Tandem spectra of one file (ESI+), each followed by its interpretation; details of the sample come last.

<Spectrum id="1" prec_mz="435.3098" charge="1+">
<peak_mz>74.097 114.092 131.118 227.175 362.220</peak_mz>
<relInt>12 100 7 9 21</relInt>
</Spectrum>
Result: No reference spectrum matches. No confident formula. By mass alone: 131.118 C6H15N2O+, 114.092 C6H12NO+, 74.097 C4H12N+. Elutes at 263 s.

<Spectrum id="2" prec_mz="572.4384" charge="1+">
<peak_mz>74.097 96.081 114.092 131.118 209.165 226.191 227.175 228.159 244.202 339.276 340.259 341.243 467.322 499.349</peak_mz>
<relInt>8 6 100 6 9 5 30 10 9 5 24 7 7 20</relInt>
<annotation>"C4H12N+" "C6H10N+" "C6H12NO+" "C6H15N2O+" "C12H21N2O+" "" "C12H23N2O2+" "C12H22NO3+" "C12H26N3O2+" "C18H35N4O2+" "C18H34N3O3+" "" "" "C25H47N4O6+"</annotation>
</Spectrum>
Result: Best ion formula, uncertain: C29H58N5O6+. Another ion of the same compound would help confirm this. Elutes at 264 s.

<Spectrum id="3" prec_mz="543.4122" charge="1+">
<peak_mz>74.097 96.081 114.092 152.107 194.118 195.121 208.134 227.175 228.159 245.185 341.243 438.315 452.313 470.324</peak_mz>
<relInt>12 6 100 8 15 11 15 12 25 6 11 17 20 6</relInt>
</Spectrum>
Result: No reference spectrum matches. No confident formula. By mass alone: 152.107 C9H14NO+, 114.092 C6H12NO+, 96.081 C6H10N+, 74.097 C4H12N+. Elutes at 255 s.

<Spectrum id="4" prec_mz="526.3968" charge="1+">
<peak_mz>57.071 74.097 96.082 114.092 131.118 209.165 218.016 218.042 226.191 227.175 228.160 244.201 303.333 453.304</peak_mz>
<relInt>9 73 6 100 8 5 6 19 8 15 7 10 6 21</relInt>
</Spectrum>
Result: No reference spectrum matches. No confident formula. By mass alone: 114.092 C6H12NO+, 74.097 C4H12N+. Elutes at 256 s.

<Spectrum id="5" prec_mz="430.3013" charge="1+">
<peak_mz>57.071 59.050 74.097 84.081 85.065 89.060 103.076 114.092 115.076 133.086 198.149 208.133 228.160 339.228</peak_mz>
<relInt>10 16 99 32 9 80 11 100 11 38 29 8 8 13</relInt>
<annotation>"C4H9+" "C3H7O+" "" "" "C5H9O+" "C4H9O2+" "C5H11O2+" "" "C6H11O2+" "C6H13O3+" "C11H20NO2+" "C12H18NO2+" "C12H22NO3+" ""</annotation>
</Spectrum>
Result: Best ion formula, uncertain: C19H44NO9+. This spectrum alone may not be enough to confirm it. Elutes at 255 s.

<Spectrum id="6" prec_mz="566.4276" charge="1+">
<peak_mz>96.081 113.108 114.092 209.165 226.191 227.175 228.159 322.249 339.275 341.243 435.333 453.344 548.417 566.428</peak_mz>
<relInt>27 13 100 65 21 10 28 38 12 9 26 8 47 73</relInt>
<annotation>"C6H10N+" "C6H13N2+" "C6H12NO+" "C12H21N2O+" "C12H24N3O+" "C12H23N2O2+" "C12H22NO3+" "C18H32N3O2+" "C18H35N4O2+" "" "C24H43N4O3+" "C24H45N4O4+" "C30H54N5O4+" "C30H56N5O5+ precursor"</annotation>
</Spectrum>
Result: [M+H]+ of C30H55N5O5; best candidate, uncertain: O=C1CCCCCNC(=O)CCCCCNC(=O)CCCCCNC(=O)CCCCCNC(=O)CCCCCN1. Elutes at 258 s.
Candidates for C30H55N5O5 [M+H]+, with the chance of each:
  O=C1CCCCCNC(=O)CCCCCNC(=O)CCCCCNC(=O)CCCCCNC(=O)CCCCCN1, p=0.58
  something else, p=0.42

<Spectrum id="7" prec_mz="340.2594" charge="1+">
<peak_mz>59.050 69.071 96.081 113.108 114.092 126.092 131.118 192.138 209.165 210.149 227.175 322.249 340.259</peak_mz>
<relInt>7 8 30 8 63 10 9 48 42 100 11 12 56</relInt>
<annotation>"C3H7O+" "C5H9+" "C6H10N+" "C6H13N2+" "C6H12NO+" "C7H12NO+" "C6H15N2O+" "C12H18NO+" "C12H21N2O+" "C12H20NO2+" "C12H23N2O2+" "" "C18H34N3O3+ precursor"</annotation>
</Spectrum>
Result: [M+H]+ of C18H33N3O3; a weak lead is O=C1CCCCCNC(=O)CCCCCNC(=O)CCCCCN1 or something close to it. Elutes at 258 s.
Candidates, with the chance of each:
  O=C1CCCCCNC(=O)CCCCCNC(=O)CCCCCN1 as [M+H]+, p=0.27
  6-[6-(6-aminohexanoylamino)hexanoylamino]hexanoic acid, NCCCCCC(=O)NCCCCCC(=O)NCCCCCC(=O)O as [M+H-H2O]+, p=0.10
  something else, p=0.63

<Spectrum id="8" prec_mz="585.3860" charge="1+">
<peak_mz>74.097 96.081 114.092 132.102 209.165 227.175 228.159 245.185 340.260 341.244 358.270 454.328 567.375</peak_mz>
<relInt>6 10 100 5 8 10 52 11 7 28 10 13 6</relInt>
<annotation>"C4H12N+" "C6H10N+" "C6H12NO+" "C6H14NO2+" "C12H21N2O+" "C12H23N2O2+" "C12H22NO3+" "" "C18H34N3O3+" "C18H33N2O4+" "" "C24H44N3O5+" "C29H51N4O7+"</annotation>
</Spectrum>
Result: C29H53N4O8+; most likely C29H52N4O8 as [M+H]+. No structure assigned. Elutes at 266 s.

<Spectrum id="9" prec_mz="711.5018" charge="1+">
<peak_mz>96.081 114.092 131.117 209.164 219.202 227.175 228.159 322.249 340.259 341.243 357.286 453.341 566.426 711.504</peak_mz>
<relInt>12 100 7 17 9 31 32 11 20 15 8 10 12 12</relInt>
<annotation>"C6H10N+" "C6H12NO+" "" "C10H19N5+•" "" "C12H23N2O2+" "C12H22NO3+" "C18H32N3O2+" "C16H32N6O2+•" "C16H31N5O3+•" "" "C19H45N6O6+" "" "C36H67N6O8+ precursor"</annotation>
</Spectrum>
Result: Best ion formula, uncertain: C36H67N6O8+. Elutes at 267 s.
Candidates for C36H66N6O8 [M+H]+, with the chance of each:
  NC(=O)CCCCCNC(=O)CCCCCNC(=O)CCCCCNC(=O)CCCCCNC(=O)CCCCCNC(=O)CCCCC(=O)O (in silico), p=0.10
  something else, p=0.90

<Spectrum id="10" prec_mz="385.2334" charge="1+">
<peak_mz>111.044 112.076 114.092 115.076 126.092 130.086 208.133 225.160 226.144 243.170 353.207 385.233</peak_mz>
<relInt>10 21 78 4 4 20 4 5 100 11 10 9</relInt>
<annotation>"C6H7O2+" "C6H10NO+" "C6H12NO+" "C6H11O2+" "C7H12NO+" "C6H12NO2+" "C12H18NO2+" "C12H21N2O2+" "C12H20NO3+" "C12H23N2O3+" "C18H29N2O5+" "C19H33N2O6+ precursor"</annotation>
</Spectrum>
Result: Best ion formula, uncertain: C19H33N2O6+. Elutes at 254 s.

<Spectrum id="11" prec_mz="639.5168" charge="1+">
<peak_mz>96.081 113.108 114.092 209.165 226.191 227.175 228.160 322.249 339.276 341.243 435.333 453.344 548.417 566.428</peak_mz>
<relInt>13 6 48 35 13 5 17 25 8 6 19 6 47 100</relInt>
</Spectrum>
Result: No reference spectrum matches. No confident formula. By mass alone: 114.092 C6H12NO+, 113.108 C6H13N2+, 96.081 C6H10N+. Elutes at 259 s.

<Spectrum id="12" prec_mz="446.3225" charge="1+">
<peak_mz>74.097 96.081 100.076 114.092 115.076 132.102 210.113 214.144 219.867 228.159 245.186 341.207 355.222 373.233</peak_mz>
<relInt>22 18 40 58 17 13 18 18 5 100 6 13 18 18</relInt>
<annotation>"C4H12N+" "C6H10N+" "C5H10NO+" "C6H12NO+" "C6H11O2+" "C6H14NO2+" "C11H16NO3+" "C11H20NO3+" "" "C12H22NO3+" "C12H25N2O3+" "" "" "C18H33N2O6+"</annotation>
</Spectrum>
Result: C22H44N3O6+; most likely C22H40N2O6 as [M+NH4]+. No structure assigned. A better scan would help confirm this. Elutes at 252 s.
Candidates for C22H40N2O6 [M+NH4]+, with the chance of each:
  CC(C)(C)OC(=O)CCCCC(=O)NCCCCCC(=O)NCCCCCC(=O)O (in silico), p=0.12
  something else, p=0.88

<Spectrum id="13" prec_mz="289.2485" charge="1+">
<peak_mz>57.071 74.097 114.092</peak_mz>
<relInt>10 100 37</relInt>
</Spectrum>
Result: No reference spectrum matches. Ranked ion formulas (unconfirmed): C15H33N2O3+ (86% of fragment height). Top candidate: [M+H]+ of C15H32N2O3. Assuming C15H33N2O3+: fragments: 114.092 C6H12NO+, 74.097 C4H12N+, 57.071 C4H9+. Elutes at 265 s.

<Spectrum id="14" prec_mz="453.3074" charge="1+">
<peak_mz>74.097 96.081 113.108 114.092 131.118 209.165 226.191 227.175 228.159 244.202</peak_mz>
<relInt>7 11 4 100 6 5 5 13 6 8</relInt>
<annotation>"C4H12N+" "C6H10N+" "C6H13N2+" "C6H12NO+" "C6H15N2O+" "C12H21N2O+" "C12H24N3O+" "C12H23N2O2+" "" "C12H26N3O2+"</annotation>
</Spectrum>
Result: Best ion formula, uncertain: C23H41N4O5+. Elutes at 256 s.
Candidates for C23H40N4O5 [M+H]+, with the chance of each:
  CC1CC(=O)N(CCCCCC(=O)NCCCCCC(=O)NCCCCCC(N)=O)C1=O (in silico), p=0.11
  something else, p=0.89

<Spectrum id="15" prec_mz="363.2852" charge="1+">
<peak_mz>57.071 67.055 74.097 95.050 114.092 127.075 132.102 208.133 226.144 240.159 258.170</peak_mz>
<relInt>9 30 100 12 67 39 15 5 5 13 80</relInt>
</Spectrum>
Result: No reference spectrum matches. Ranked ion formulas (unconfirmed): C18H39N2O5+ (60% of fragment height). By mass alone: 132.102 C6H14NO2+, 127.075 C7H11O2+, 114.092 C6H12NO+, 95.050 C6H7O+, 74.097 C4H12N+, 67.055 C5H7+. Elutes at 252 s.

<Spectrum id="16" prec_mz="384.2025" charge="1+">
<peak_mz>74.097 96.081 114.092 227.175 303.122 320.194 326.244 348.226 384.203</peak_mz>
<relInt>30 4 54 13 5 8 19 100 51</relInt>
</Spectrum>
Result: Best ion formula, uncertain: C19H30NO7+. A better scan would help confirm this. Elutes at 263 s.

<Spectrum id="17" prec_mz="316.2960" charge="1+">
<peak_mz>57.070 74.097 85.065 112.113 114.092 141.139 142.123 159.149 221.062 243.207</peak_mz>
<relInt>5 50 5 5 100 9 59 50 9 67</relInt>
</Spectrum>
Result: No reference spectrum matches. Ranked ion formulas (unconfirmed): C17H38N3O2+ (80% of fragment height). Top candidate: [M+H]+ of C17H37N3O2. Assuming C17H38N3O2+: fragment formulas: 243.207 C13H27N2O2+, 159.149 C8H19N2O+, 142.123 C8H16NO+, 141.139 C8H17N2+, 114.092 C6H12NO+, 112.113 C7H14N+, 85.065 C5H9O+, 74.097 C4H12N+, 57.070 C4H9+. Elutes at 261 s.

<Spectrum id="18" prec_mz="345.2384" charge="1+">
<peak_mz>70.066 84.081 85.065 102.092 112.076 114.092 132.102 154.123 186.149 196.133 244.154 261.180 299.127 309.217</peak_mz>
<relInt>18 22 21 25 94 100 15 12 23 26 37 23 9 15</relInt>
<annotation>"C4H8N+" "C5H10N+" "C5H9O+" "C5H12NO+" "C6H10NO+" "C6H12NO+" "C6H14NO2+" "C9H16NO+" "C10H20NO2+" "C11H18NO2+" "C12H22NO4+" "" "" ""</annotation>
</Spectrum>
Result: C17H33N2O5+; most likely C17H32N2O5 as [M+H]+. No structure assigned. Elutes at 266 s.

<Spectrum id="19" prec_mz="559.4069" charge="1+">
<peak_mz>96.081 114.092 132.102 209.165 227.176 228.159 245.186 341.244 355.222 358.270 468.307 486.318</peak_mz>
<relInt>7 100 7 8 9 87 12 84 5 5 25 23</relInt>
<annotation>"C6H10N+" "C6H12NO+" "C6H14NO2+" "C12H21N2O+" "C12H23N2O2+" "C12H22NO3+" "C12H25N2O3+" "C18H33N2O4+" "" "" "" "C24H44N3O7+"</annotation>
</Spectrum>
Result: C28H55N4O7+; most likely C28H51N3O7 as [M+NH4]+. No structure assigned. Elutes at 257 s.

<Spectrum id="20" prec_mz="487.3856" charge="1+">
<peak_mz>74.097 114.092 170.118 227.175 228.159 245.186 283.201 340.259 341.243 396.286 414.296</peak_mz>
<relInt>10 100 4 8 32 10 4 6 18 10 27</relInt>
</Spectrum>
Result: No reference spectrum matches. Ranked ion formulas (unconfirmed): C25H51N4O5+ (69% of fragment height). By mass alone: 114.092 C6H12NO+, 74.097 C4H12N+. Elutes at 254 s.

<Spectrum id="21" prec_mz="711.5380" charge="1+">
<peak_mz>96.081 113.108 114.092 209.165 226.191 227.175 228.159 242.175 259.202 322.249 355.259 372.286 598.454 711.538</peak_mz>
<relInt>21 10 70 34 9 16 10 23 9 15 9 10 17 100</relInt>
<annotation>"C6H10N+" "C6H13N2+" "C6H12NO+" "C12H21N2O+" "" "C12H23N2O2+" "C12H22NO3+" "C13H24NO3+" "C13H27N2O3+" "C18H32N3O2+" "C17H33N5O3+•" "" "C31H60N5O6+" "C37H71N6O7+ precursor"</annotation>
</Spectrum>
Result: C37H71N6O7+; most likely C37H70N6O7 as [M+H]+. No structure assigned. Elutes at 259 s.
Candidates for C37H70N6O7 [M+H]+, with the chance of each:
  COC(=O)CCCCCNC(=O)CCCCCNC(=O)CCCCCNC(=O)CCCCCNC(=O)CCCCCNC(=O)CCCCCN (in silico), p=0.17
  something else, p=0.83

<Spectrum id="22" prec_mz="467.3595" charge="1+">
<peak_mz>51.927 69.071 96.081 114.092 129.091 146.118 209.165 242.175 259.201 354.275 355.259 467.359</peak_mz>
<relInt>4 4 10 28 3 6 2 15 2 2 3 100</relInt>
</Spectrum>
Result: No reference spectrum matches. Ranked ion formulas (unconfirmed): C25H47N4O4+ (80% of fragment height). Top candidate: [M+H]+ of C25H46N4O4. Assuming C25H47N4O4+: main product ions: 355.259 C19H35N2O4+, 259.201 C13H27N2O3+, 242.175 C13H24NO3+, 209.165 C12H21N2O+, 146.118 C7H16NO2+, 129.091 C7H13O2+, 114.092 C6H12NO+, 96.081 C6H10N+, 69.071 C5H9+. Elutes at 256 s.

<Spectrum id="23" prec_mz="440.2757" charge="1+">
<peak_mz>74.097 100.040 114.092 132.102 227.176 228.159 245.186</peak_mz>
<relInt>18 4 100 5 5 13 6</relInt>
<annotation>"C4H12N+" "C4H6NO2+" "C6H12NO+" "C6H14NO2+" "C12H23N2O2+" "C12H22NO3+" ""</annotation>
</Spectrum>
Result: Best ion formula, uncertain: C22H38N3O6+. Another ion of the same compound would help confirm this. Elutes at 267 s.

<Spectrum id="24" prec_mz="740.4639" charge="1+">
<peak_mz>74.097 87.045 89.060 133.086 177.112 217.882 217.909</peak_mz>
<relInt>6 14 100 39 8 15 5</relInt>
<annotation>"" "C4H7O2+" "C4H9O2+" "C6H13O3+" "C8H17O4+" "" ""</annotation>
</Spectrum>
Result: [M+NH4]+ of C32H66O17, probably HO-PEG16-OH, OCCOCCOCCOCCOCCOCCOCCOCCOCCOCCOCCOCCOCCOCCOCCOCCO. Class: Organooxygen compounds. Elutes at 259 s.
Candidates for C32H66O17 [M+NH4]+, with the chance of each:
  HO-PEG16-OH, OCCOCCOCCOCCOCCOCCOCCOCCOCCOCCOCCOCCOCCOCCOCCOCCO, p=0.82
  something else, p=0.18

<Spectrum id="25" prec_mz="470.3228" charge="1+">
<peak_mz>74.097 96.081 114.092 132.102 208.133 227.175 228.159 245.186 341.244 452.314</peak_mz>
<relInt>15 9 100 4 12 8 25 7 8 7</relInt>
<annotation>"C4H12N+" "C6H10N+" "C6H12NO+" "C6H14NO2+" "C12H18NO2+" "C12H23N2O2+" "C12H22NO3+" "C12H25N2O3+" "C18H33N2O4+" "C24H42N3O5+"</annotation>
</Spectrum>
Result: Best ion formula, uncertain: C24H44N3O6+. Elutes at 255 s.

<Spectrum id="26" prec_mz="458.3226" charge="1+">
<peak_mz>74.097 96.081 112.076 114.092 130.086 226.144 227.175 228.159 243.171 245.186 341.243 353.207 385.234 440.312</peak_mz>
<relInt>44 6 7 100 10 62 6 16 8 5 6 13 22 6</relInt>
<annotation>"C4H12N+" "C6H10N+" "C6H10NO+" "C6H12NO+" "C6H12NO2+" "C12H20NO3+" "C12H23N2O2+" "C12H22NO3+" "C12H23N2O3+" "C12H25N2O3+" "" "" "C19H33N2O6+" "C23H42N3O5+"</annotation>
</Spectrum>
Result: [M+H]+ of C23H43N3O6; a weak lead is CC(C)(C)OC(=O)NCCCCCC(=O)NCCCCCC(=O)NCCCCCC(=O)O or something close to it. Elutes at 255 s.

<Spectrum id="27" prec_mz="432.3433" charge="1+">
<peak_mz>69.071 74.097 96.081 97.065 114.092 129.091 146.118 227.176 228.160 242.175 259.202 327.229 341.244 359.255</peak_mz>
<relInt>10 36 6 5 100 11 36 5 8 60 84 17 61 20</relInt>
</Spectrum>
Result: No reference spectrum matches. Ranked ion formulas (unconfirmed): C22H46N3O5+ (72% of fragment height). Assuming C22H46N3O5+: fragments: 359.255 C18H35N2O5+, 259.202 C13H27N2O3+, 242.175 C13H24NO3+, 228.160 C12H22NO3+, 227.176 C12H23N2O2+, 146.118 C7H16NO2+, 129.091 C7H13O2+, 114.092 C6H12NO+, 97.065 C6H9O+, 96.081 C6H10N+, 74.097 C4H12N+, 69.071 C5H9+. Elutes at 260 s.

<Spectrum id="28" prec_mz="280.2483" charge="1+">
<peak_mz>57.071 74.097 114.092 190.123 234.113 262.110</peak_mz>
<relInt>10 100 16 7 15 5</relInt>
<annotation>"C4H9+" "C4H12N+" "C6H12NO+" "" "" ""</annotation>
</Spectrum>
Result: Best ion formula, uncertain: C14H34NO4+. Another ion of the same compound would help confirm this. Elutes at 265 s.

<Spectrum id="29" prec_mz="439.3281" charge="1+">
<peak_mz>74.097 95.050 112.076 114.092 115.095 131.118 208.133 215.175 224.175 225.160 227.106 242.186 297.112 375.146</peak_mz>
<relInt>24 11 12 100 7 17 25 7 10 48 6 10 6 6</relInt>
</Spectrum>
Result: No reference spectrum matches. Ranked ion formulas (unconfirmed): C23H43N4O4+ (67% of fragment height). By mass alone: 131.118 C6H15N2O+, 114.092 C6H12NO+, 112.076 C6H10NO+, 95.050 C6H7O+, 74.097 C4H12N+. Elutes at 263 s.

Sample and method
Source given for the study: environmental samples
MS platform: Q Exactive
Study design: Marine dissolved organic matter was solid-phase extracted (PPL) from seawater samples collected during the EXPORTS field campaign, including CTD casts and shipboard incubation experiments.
Run details: material: seawater dissolved organic matter (PPL extract); method: LC-MS/MS positive mode, Q Exactive; setting: CTD cast seawater
Data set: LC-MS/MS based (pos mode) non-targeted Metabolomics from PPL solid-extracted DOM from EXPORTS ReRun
